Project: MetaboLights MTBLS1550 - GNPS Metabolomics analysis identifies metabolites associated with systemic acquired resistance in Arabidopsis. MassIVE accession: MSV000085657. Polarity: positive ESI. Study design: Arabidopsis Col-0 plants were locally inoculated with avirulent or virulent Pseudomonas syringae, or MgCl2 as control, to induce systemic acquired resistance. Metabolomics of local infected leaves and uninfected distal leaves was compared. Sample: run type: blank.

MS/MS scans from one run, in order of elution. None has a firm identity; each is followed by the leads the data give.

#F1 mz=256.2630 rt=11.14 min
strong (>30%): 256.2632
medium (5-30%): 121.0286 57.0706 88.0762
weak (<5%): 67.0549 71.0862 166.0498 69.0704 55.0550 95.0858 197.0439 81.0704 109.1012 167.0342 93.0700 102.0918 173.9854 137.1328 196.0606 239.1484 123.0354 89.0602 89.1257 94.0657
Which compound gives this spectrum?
Composition C16H34NO+; not identified further. Likely class: Fatty Acyls.
Assigned peaks: m/z 55.0550 C4H7+; m/z 57.0706 C4H9+; m/z 67.0549 C5H7+; m/z 69.0704 C5H9+; m/z 71.0862 C5H11+; m/z 81.0704 C6H9+; m/z 88.0762 C4H10NO+; m/z 93.0700 C7H9+; m/z 95.0858 C7H11+; m/z 102.0918 C5H12NO+; m/z 109.1012 C8H13+; m/z 137.1328 C10H17+; m/z 256.2632 precursor

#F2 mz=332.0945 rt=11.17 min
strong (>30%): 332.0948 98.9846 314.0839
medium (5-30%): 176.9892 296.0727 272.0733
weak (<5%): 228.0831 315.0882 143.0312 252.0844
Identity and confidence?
[M+Na]+ of C11H19NO9; probably N-acetylneuraminate, CC(=O)NC1C(O)CC(O)(C(=O)O)OC1C(O)C(O)CO or a near isomer. Likely class: Organooxygen compounds.
Candidates for C11H19NO9 [M+Na]+, with the chance of each: N-acetylneuraminate, CC(=O)NC1C(O)CC(O)(C(=O)O)OC1C(O)C(O)CO 0.22; CC(=O)NC(O)(CC(=O)C(=O)O)CC(O)C(O)C(O)CO 0.12; CN(C=O)C1C(O)CC(O)(C(=O)O)OC1C(O)C(O)CO 0.07; Aceneuramic acid, CC(=O)NC(C(O)CC(=O)C(=O)O)C(O)C(O)C(O)CO 0.06; CC(=O)NC1CC(O)(C(=O)O)OC(C(O)C(O)CO)C1O 0.06; other 0.47
Assigned peaks: m/z 143.0312 C4H8NaO4+; m/z 252.0844 C10H15NNaO5+ (CH4O4 lost); m/z 272.0733 C9H15NNaO7+ (C2H4O2 lost); m/z 314.0839 C11H17NNaO8+ (H2O lost); m/z 332.0948 precursor

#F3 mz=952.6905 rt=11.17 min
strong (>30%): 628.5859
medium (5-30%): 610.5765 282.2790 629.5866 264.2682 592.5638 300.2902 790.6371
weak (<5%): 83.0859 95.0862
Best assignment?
Composition C50H98NO15+; not identified further.

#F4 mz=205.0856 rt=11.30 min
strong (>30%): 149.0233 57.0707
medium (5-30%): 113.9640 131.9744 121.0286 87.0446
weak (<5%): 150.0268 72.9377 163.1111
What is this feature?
[M+H-H2O]+ of C12H14O4; probably Monobutyl phthalate, CCCCOC(=O)c1ccccc1C(=O)O or a near isomer. Likely class: Benzene and substituted derivatives.
Candidates for C12H14O4 [M+H-H2O]+, with the chance of each: Monobutyl phthalate, CCCCOC(=O)c1ccccc1C(=O)O 0.36; other 0.64
Assigned peaks: m/z 57.0707 C4H9+; m/z 87.0446 C4H7O2+; m/z 121.0286 C7H5O2+ (C5H8O lost); m/z 149.0233 C8H5O3+ (C4H8 lost)

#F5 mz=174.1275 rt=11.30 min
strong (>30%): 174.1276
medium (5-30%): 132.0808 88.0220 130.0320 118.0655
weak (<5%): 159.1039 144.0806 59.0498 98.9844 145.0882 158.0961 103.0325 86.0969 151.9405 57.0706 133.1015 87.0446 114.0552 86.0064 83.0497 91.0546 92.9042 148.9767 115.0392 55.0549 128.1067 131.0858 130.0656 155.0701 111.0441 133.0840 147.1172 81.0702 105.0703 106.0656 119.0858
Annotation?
Likely formula C12H15N ([M+H]+, ion C12H16N+).
Candidates for C12H15N [M+H]+, with the chance of each: 2,2,4-Trimethyl-1,2-dihydroquinoline, CC1=CC(C)(C)Nc2ccccc21 0.13; other 0.87
Assigned peaks: m/z 55.0549 C4H7+; m/z 57.0706 C4H9+; m/z 81.0702 C6H9+ (C6H7N lost); m/z 86.0969 C5H12N+ (C7H4 lost); m/z 91.0546 C7H7+ (C5H9N lost); m/z 105.0703 C8H9+ (C4H7N lost); m/z 106.0656 C7H8N+ (C5H8 lost); m/z 118.0655 C8H8N+ (C4H8 lost); m/z 119.0858 C9H11+ (C3H5N lost); m/z 130.0656 C9H8N+ (C3H8 lost); m/z 131.0858 C10H11+ (C2H5N lost); m/z 132.0808 C9H10N+ (C3H6 lost); m/z 133.1015 C10H13+ (C2H3N lost); m/z 144.0806 C10H10N+ (C2H6 lost); m/z 145.0882 C10H11N+•; m/z 147.1172 C11H15+ (HCN lost); m/z 158.0961 C11H12N+ (CH4 lost); m/z 159.1039 C11H13N+•; m/z 174.1276 precursor

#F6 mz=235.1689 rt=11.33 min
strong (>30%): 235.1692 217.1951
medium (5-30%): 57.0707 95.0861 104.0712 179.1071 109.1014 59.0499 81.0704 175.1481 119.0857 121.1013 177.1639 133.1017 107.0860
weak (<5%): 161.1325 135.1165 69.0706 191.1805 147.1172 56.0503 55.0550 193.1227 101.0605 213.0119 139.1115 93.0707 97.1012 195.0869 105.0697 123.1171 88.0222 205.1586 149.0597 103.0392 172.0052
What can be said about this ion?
Likely formula C15H22O2 ([M+H]+, ion C15H23O2+).
Candidates for C15H22O2 [M+H]+, with the chance of each: 3,5-Ditert-butyl-4-hydroxybenzaldehyde, CC(C)(C)c1cc(C=O)cc(C(C)(C)C)c1O 0.21; 3,5-Di-tert-butylsalicylaldehyde, CC(C)(C)c1cc(C=O)c(O)c(C(C)(C)C)c1 0.13; 3,5-Di-tert-butylbenzoic acid, CC(C)(C)c1cc(C(=O)O)cc(C(C)(C)C)c1 0.04; other 0.62
Assigned peaks: m/z 55.0550 C4H7+; m/z 57.0707 C4H9+; m/z 59.0499 C3H7O+; m/z 69.0706 C5H9+; m/z 81.0704 C6H9+; m/z 93.0707 C7H9+; m/z 95.0861 C7H11+; m/z 97.1012 C7H13+; m/z 101.0605 C5H9O2+; m/z 105.0697 C8H9+; m/z 107.0860 C8H11+; m/z 109.1014 C8H13+; m/z 119.0857 C9H11+; m/z 121.1013 C9H13+; m/z 123.1171 C9H15+; m/z 133.1017 C10H13+; m/z 135.1165 C10H15+; m/z 139.1115 C9H15O+ (C6H8O lost); m/z 147.1172 C11H15+ (C4H8O2 lost); m/z 149.0597 C9H9O2+ (C6H14 lost); m/z 161.1325 C12H17+ (C3H6O2 lost); m/z 175.1481 C13H19+ (C2H4O2 lost); m/z 177.1639 C13H21+ (C2H2O2 lost); m/z 179.1071 C11H15O2+ (C4H8 lost); m/z 191.1805 C14H23+ (CO2 lost); m/z 193.1227 C12H17O2+ (C3H6 lost); m/z 205.1586 C14H21O+ (CH2O lost); m/z 235.1692 precursor

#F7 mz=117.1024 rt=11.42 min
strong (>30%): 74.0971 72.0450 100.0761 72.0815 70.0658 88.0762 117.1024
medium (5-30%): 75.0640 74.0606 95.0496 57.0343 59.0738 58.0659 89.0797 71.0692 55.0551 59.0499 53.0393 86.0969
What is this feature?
Ion formula probably C5H13N2O+. This spectrum alone may not be enough to confirm it.
Assigned peaks: m/z 53.0393 C4H5+ (CH8N2O lost); m/z 55.0551 C4H7+ (CH6N2O lost); m/z 57.0343 C3H5O+ (C2H8N2 lost); m/z 58.0659 C3H8N+ (C2H5NO lost); m/z 59.0499 C3H7O+ (C2H6N2 lost); m/z 70.0658 C4H8N+ (CH5NO lost); m/z 72.0450 C3H6NO+ (C2H7N lost); m/z 72.0815 C4H10N+ (CH3NO lost); m/z 74.0606 C3H8NO+ (C2H5N lost); m/z 74.0971 C4H12N+ (HNCO lost); m/z 88.0762 C4H10NO+ (CH3N lost); m/z 100.0761 C5H10NO+ (NH3 lost); m/z 117.1024 precursor

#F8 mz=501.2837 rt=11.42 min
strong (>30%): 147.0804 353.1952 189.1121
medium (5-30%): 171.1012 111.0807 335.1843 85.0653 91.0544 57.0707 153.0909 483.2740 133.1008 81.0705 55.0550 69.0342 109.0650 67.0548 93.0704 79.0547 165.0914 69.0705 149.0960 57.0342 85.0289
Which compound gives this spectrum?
Ion formula probably C29H41O7+.
Assigned peaks: m/z 55.0550 C4H7+; m/z 57.0342 C3H5O+; m/z 57.0707 C4H9+; m/z 67.0548 C5H7+; m/z 69.0342 C4H5O+; m/z 69.0705 C5H9+; m/z 79.0547 C6H7+; m/z 81.0705 C6H9+; m/z 85.0289 C4H5O2+; m/z 85.0653 C5H9O+; m/z 91.0544 C7H7+; m/z 93.0704 C7H9+; m/z 109.0650 C7H9O+; m/z 111.0807 C7H11O+; m/z 133.1008 C10H13+; m/z 147.0804 C10H11O+; m/z 149.0960 C10H13O+; m/z 153.0909 C9H13O2+; m/z 165.0914 C10H13O2+; m/z 171.1012 C9H15O3+; m/z 189.1121 C9H17O4+; m/z 353.1952 C19H29O6+; m/z 483.2740 C29H39O6+ (H2O lost)

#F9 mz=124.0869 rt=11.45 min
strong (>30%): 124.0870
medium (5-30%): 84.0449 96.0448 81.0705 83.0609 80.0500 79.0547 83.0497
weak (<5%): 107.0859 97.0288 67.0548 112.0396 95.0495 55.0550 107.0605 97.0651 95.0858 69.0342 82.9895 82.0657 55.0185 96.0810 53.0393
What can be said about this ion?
Ion formula probably C6H10N3+.

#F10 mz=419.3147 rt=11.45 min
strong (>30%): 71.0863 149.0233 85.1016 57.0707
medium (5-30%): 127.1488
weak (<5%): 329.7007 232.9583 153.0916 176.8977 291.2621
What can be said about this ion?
Likely formula C26H42O4 ([M+H]+, ion C26H43O4+). Likely class: Benzene and substituted derivatives.
Candidates for C26H42O4 [M+H]+, with the chance of each: Diisononyl phthalate, CC(C)CCCCCCOC(=O)c1ccccc1C(=O)OCCCCCCC(C)C 0.30; Bis(3,5,5-trimethylhexyl) phthalate, CC(CCOC(=O)c1ccccc1C(=O)OCCC(C)CC(C)(C)C)CC(C)(C)C 0.05; bis(2,4-dimethylheptyl) benzene-1,2-dicarboxylate, CCCC(C)CC(C)COC(=O)c1ccccc1C(=O)OCC(C)CC(C)CCC 0.03; other 0.62
Assigned peaks: m/z 57.0707 C4H9+; m/z 71.0863 C5H11+; m/z 85.1016 C6H13+; m/z 127.1488 C9H19+; m/z 149.0233 C8H5O3+; m/z 153.0916 C9H13O2+

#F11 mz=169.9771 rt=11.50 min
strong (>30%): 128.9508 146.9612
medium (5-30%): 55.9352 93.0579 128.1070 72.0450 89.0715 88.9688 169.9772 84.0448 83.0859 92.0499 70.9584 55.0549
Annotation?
Likely inorganic or metal-containing ion.

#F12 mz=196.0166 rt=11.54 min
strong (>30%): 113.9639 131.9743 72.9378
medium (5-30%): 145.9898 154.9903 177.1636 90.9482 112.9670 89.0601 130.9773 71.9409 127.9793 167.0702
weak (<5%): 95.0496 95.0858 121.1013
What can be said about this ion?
Likely inorganic or metal-containing ion.

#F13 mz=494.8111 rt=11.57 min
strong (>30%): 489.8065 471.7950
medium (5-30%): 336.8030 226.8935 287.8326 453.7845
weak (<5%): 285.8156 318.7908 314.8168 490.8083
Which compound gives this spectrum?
Likely inorganic or metal-containing ion.

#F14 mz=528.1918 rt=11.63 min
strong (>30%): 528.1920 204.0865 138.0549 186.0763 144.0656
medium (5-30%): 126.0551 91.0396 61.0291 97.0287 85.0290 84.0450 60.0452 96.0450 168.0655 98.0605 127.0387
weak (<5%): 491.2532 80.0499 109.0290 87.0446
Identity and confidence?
[M+H-H2O]+ of C20H35NO16; a weak lead is beta-Galp-(1->4)-Glcp-(1->3)-GalpNAc, CC(=O)NC1C(O)OC(CO)C(O)C1OC1OC(CO)C(OC2OC(CO)C(O)C(O)C2O)C(O)C1O or something close to it. Likely class: Organooxygen compounds.
Assigned peaks: m/z 60.0452 C2H6NO+; m/z 61.0291 C2H5O2+; m/z 80.0499 C5H6N+; m/z 84.0450 C4H6NO+; m/z 85.0290 C4H5O2+; m/z 87.0446 C4H7O2+; m/z 91.0396 C3H7O3+; m/z 96.0450 C5H6NO+; m/z 97.0287 C5H5O2+; m/z 98.0605 C5H8NO+; m/z 109.0290 C6H5O2+; m/z 126.0551 C6H8NO2+; m/z 127.0387 C6H7O3+; m/z 138.0549 C7H8NO2+; m/z 144.0656 C6H10NO3+; m/z 168.0655 C8H10NO3+; m/z 186.0763 C8H12NO4+; m/z 204.0865 C8H14NO5+; m/z 528.1920 precursor

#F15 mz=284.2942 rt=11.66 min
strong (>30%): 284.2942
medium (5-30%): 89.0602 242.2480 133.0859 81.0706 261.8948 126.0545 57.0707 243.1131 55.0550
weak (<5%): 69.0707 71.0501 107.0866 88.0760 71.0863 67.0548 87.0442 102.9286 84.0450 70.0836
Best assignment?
Likely formula C18H37NO ([M+H]+, ion C18H38NO+).

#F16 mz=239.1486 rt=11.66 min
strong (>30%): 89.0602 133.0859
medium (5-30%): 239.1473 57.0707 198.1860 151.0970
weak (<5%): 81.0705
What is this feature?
[M+H]+ of C10H22O6; probably pentaethylene glycol, OCCOCCOCCOCCOCCO or a near isomer. Likely class: Organooxygen compounds.
Candidates for C10H22O6 [M+H]+, with the chance of each: pentaethylene glycol, OCCOCCOCCOCCOCCO 0.44; other 0.56
Assigned peaks: m/z 57.0707 C4H9+; m/z 81.0705 C6H9+; m/z 89.0602 C4H9O2+; m/z 133.0859 C6H13O3+; m/z 151.0970 C6H15O4+ (C4H8O2 lost); m/z 239.1473 precursor
